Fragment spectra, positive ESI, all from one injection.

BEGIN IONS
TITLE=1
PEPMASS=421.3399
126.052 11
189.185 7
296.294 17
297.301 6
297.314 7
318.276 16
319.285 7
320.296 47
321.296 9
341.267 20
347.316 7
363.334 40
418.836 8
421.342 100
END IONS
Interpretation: Best ion formula, uncertain: C23H46N2NaO3+. (p = 0.56). RT 6.0 min.
Peaks:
  126.052 = C4H9NNaO2+
  189.185 = C11H25O2+
  296.294 = C19H38NO+
  297.314 = C20H41O+
  318.276 = C19H37NNaO+
  320.296 = C21H38NO+
  421.342 = C23H46N2NaO3+ (precursor)
Possible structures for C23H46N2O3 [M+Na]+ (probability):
  pendecamaine, CCCCCCCCCCCCCCCC(=O)NCCC[N+](C)(C)CC(=O)[O-], p=50%
  not listed, p=50%

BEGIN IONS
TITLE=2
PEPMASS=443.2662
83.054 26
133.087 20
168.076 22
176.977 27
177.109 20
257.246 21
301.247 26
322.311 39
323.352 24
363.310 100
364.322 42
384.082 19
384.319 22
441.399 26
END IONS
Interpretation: Composition C20H43O8S+; not identified further. This scan alone may not settle the call. Much of the strong signal is not assigned to this ion. RT 6.1 min.

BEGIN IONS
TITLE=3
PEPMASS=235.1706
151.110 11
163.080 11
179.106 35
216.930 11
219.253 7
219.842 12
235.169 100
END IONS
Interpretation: Best ion formula, uncertain: C15H23O2+. This scan alone may not settle the call. RT 6.1 min.

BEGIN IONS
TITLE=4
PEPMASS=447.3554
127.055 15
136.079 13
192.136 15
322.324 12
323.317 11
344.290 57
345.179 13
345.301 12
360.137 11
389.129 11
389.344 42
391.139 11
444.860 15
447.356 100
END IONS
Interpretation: Best ion formula, uncertain: C25H48N2NaO3+. This ion alone may not settle the call. RT 6.2 min.

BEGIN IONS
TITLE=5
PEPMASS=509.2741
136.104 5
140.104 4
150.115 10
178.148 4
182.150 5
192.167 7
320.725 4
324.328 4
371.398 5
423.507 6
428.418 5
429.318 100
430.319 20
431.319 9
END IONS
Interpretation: Best ion formula, uncertain: C22H46NaO9S+. This ion alone may not settle the call. (p = 0.72). RT 6.2 min.
Peaks:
  429.318 = C22H46NaO6+ (loss of SO3)

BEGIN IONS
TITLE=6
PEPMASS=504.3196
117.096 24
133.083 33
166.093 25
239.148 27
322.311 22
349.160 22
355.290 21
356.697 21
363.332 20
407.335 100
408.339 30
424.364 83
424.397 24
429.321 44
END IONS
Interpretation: Best ion formula, uncertain: C22H50NO9S+. This scan alone may not settle the call. RT 6.2 min.

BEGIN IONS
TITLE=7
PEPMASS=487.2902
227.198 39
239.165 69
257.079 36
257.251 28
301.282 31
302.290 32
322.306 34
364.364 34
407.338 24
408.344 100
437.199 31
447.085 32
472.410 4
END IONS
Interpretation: Best ion formula, uncertain: C22H47O9S+. This scan alone may not settle the call. Much of the strong signal is not assigned to this ion. RT 6.3 min.

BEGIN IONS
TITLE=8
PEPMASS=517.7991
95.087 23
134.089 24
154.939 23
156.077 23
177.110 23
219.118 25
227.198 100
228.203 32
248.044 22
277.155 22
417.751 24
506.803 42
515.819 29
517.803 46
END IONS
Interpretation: Unknown. RT 6.4 min.

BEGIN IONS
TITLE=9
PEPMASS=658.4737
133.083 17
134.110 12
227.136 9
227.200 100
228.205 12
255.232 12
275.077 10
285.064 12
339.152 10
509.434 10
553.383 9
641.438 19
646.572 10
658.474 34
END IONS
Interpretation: Best ion formula, uncertain: C32H68NO12+. This spectrum alone may not be enough to confirm it. (p = 0.66). RT 6.5 min.
Peaks:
  227.200 = C14H27O2+
  255.232 = C16H31O2+
  275.077 = C11H15O8+
  658.474 = C32H68NO12+ (precursor)
Possible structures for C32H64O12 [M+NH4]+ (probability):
  CCCCCCCCCCCC(=O)OCCOCCOCCOCCOCCOCCOCCOCCOCCOCCO, p=44%
  not listed, p=56%

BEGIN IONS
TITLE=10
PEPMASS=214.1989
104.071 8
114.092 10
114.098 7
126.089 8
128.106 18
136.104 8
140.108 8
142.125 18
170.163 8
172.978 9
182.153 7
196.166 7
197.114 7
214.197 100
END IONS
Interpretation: No confident match or formula. RT 6.6 min.

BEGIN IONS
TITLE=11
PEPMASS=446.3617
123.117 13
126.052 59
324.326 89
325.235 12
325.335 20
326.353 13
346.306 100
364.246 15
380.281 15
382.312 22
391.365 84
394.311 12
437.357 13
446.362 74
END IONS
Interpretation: Unknown. RT 6.7 min.

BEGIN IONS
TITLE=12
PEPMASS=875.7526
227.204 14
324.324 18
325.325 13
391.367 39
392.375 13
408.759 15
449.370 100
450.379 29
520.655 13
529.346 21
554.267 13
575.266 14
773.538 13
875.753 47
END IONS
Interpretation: Best ion formula, uncertain: C50H100N4NaO6+. This ion alone may not settle the call. RT 6.7 min.

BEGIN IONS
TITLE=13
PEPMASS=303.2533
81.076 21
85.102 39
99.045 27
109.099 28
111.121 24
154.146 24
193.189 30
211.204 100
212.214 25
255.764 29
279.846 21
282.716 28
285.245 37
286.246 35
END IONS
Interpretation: [M+H]+ of MG 14:0, C17H34O4. Much of the strong signal is not assigned to this ion. RT 6.8 min.

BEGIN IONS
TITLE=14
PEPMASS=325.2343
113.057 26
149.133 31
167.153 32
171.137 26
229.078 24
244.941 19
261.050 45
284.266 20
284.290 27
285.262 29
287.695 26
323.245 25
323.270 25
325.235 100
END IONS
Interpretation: Composition C17H34NaO4+; not identified further. This ion alone may not settle the call. Much of the strong signal is not assigned to this ion. RT 6.8 min.

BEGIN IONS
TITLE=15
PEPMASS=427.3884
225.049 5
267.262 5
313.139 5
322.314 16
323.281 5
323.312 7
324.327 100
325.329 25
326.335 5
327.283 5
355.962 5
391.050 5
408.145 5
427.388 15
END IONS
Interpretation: Best ion formula, uncertain: C25H51N2O3+. This scan alone may not settle the call. (p = 0.70). RT 6.9 min.
Peaks:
  324.327 = C21H42NO+
  427.388 = C25H51N2O3+ (precursor)
Possible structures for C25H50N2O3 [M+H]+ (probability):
  carboxymethyl-dimethyl-[3-(octadecanoylamino)propyl]azanium, CCCCCCCCCCCCCCCCCC(=O)NCCC[N+](C)(C)CC(=O)[O-], p=32%
  CC(C)CCCCCCCCCCCCCCC(=O)NCCC[N+](C)(C)CC(=O)[O-], p=5%
  not listed, p=63%

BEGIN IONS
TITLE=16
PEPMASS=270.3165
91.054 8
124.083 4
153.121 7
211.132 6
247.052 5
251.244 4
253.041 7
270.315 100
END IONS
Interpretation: Best ion formula, uncertain: C18H40N+. RT 6.9 min.

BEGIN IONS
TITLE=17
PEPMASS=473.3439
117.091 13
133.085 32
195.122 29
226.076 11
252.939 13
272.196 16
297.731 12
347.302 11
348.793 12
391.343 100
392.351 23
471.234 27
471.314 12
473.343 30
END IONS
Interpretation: Tentatively Hexaethylene glycol monododecyl ether, CCCCCCCCCCCCOCCOCCOCCOCCOCCOCCO or a related isomer (C24H50O7, [M+Na]+). Likely class: Organooxygen compounds. This ion alone may not settle the call. (p = 0.51). RT 6.9 min.
Peaks:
  117.091 = C6H13O2+
  195.122 = C8H19O5+
  391.343 = C22H47O5+ (loss of C2H3NaO2)
  473.343 = C24H50NaO7+ (precursor)

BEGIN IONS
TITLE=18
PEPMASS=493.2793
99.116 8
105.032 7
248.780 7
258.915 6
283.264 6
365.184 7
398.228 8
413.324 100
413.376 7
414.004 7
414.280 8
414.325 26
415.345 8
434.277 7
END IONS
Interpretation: Tentatively CCCCCCCCCCCCCCOCCOCCOCCOCCOS(=O)(=O)O or a related isomer (C22H46O8S, [M+Na]+). This ion alone may not settle the call. (p = 0.52). RT 6.9 min.
Peaks:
  99.116 = C7H15+
  283.264 = C18H35O2+
  413.324 = C22H46NaO5+ (loss of SO3)

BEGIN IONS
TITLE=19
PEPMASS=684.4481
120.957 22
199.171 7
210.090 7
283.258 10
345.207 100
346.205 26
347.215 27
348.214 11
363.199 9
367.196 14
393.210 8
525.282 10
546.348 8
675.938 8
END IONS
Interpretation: Ranked ion formulas (unconfirmed): C35H67NNaO8S+ (score 0.11, explains 92%). RT 7.0 min.

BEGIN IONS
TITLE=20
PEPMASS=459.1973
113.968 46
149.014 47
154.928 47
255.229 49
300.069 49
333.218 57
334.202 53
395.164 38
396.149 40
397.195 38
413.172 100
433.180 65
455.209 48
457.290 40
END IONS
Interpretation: Unknown. RT 7.1 min.

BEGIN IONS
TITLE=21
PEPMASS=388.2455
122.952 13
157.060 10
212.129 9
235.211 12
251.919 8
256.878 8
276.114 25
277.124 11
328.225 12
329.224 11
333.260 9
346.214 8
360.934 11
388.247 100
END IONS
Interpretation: Best ion formula, uncertain: C21H35NNaO4+. This ion alone may not settle the call. RT 7.2 min.

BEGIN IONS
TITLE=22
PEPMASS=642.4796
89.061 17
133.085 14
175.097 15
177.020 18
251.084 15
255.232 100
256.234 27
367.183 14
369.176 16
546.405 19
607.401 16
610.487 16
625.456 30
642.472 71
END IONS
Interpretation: Losses from the precursor: NH3 to 625.456. RT 7.2 min.

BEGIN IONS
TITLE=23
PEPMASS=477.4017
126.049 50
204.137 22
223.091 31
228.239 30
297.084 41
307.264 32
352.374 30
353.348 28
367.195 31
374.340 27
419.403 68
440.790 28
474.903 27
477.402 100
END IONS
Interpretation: Best ion formula, uncertain: C27H54N2NaO3+. This ion alone may not settle the call. Much of the strong signal is not assigned to this ion. RT 7.3 min.

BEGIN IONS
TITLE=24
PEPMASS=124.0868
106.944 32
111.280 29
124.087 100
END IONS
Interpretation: Best ion formula, uncertain: C6H10N3+. This scan alone may not settle the call. RT 7.4 min.

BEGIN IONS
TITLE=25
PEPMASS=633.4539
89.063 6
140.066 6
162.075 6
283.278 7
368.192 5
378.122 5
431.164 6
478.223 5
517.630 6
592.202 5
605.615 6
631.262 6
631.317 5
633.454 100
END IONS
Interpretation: Composition C32H66NaO10+; not identified further. This ion alone may not settle the call. RT 7.5 min.

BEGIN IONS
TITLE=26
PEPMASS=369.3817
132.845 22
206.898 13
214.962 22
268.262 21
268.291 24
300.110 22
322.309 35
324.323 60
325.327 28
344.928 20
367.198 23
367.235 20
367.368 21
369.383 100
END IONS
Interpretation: Best ion formula, uncertain: C23H49N2O+. This scan alone may not settle the call. RT 7.6 min.

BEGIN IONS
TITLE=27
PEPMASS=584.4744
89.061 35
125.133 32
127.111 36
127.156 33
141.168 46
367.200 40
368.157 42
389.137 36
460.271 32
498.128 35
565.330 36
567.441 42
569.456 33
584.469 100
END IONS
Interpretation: Best ion formula, uncertain: C30H66NO9+. This scan alone may not settle the call. Much of the strong signal is not assigned to this ion. RT 7.6 min.

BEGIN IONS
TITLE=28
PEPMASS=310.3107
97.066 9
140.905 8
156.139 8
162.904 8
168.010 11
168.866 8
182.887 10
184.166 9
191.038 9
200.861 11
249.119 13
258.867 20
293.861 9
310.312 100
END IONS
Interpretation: No confident match or formula. RT 8.3 min.

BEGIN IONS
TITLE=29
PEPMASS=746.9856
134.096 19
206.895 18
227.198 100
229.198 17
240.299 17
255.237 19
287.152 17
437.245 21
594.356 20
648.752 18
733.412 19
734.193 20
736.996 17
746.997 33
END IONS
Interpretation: Unassigned. RT 8.5 min.

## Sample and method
Source given for the study: Homo sapiens
MS platform: maXis
Preparation in this study: Products extracted in 50:50 ethanol/water, dried, resuspended with internal standards (fluconazole, amitriptyline); UPLC C18 column, maXis Q-TOF, positive ESI, data-dependent MS/MS, m/z 80-2000.
Sample: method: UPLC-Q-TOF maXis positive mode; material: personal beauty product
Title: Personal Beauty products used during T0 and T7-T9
